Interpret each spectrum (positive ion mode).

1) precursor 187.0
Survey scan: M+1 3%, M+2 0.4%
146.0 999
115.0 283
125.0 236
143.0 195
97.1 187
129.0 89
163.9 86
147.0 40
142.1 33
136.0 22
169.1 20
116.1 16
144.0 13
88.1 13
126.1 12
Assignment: Reads as inorganic or metal-containing ion. This scan alone may not settle the call. RT = 163 s CE 35.

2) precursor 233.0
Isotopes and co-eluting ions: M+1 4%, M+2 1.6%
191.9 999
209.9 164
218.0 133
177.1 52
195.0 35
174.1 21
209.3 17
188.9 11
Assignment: Reads as inorganic or metal-containing ion. This scan alone may not settle the call. RT = 164 s CE 35.

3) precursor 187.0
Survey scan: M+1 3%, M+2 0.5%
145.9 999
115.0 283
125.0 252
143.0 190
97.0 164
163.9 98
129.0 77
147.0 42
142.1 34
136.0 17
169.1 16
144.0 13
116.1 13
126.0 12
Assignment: Reads as inorganic or metal-containing ion. This scan alone may not settle the call. RT = 160 s CE 35.

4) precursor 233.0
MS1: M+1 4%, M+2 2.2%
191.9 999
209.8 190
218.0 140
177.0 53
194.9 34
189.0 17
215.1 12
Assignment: Reads as inorganic or metal-containing ion. This scan alone may not settle the call. RT = 154 s CE 35.

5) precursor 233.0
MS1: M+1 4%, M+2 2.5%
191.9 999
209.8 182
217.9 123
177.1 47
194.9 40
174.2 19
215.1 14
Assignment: Reads as inorganic or metal-containing ion. This scan alone may not settle the call. RT = 161 s CE 35.

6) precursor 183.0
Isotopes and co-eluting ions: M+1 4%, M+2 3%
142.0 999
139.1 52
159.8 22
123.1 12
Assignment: Reads as inorganic or metal-containing ion. This scan alone may not settle the call. RT = 167 s CE 35.

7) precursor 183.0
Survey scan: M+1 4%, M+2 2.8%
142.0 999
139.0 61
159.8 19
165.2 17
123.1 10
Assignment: Reads as inorganic or metal-containing ion. This scan alone may not settle the call. RT = 164 s CE 35.

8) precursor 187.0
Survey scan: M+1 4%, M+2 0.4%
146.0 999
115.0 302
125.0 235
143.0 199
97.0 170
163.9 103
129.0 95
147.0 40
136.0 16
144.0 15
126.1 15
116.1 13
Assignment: Reads as inorganic or metal-containing ion. This scan alone may not settle the call. RT = 155 s CE 35.

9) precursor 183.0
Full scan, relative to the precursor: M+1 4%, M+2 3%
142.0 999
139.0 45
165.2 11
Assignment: Reads as inorganic or metal-containing ion. This scan alone may not settle the call. RT = 154 s CE 35.

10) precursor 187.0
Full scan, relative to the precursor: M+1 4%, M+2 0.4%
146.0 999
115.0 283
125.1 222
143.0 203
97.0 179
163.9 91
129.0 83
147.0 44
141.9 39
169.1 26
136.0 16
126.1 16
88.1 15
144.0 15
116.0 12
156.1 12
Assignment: Reads as inorganic or metal-containing ion. This scan alone may not settle the call. RT = 166 s CE 35.

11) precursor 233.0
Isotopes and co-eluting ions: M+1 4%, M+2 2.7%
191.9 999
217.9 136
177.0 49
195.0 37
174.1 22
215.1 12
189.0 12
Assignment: Reads as inorganic or metal-containing ion. RT = 156 s CE 35.

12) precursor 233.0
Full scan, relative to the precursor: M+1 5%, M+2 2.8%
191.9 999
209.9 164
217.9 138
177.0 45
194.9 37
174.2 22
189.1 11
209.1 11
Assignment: Reads as inorganic or metal-containing ion. This scan alone may not settle the call. RT = 159 s CE 35.

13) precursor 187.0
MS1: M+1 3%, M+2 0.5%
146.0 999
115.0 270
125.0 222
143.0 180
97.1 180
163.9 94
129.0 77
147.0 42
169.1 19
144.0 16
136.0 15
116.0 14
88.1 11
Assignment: Reads as inorganic or metal-containing ion. This scan alone may not settle the call. RT = 158 s CE 35.

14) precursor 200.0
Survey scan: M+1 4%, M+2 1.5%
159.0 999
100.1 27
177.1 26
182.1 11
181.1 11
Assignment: Reads as inorganic or metal-containing ion. This scan alone may not settle the call. RT = 157 s CE 35.

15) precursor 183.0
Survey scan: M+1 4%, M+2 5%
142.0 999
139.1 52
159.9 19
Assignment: Reads as inorganic or metal-containing ion. This scan alone may not settle the call. RT = 159 s CE 35.

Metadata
Listed for the study as a whole: Physcomitrium patens, blank sample
Acquired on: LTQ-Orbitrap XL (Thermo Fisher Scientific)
This injection: organism: Physcomitrium patens; tissue: gametophore; strain: Gransden
Data set: Physcomitrella patens metabolite analysis using stable isotopes
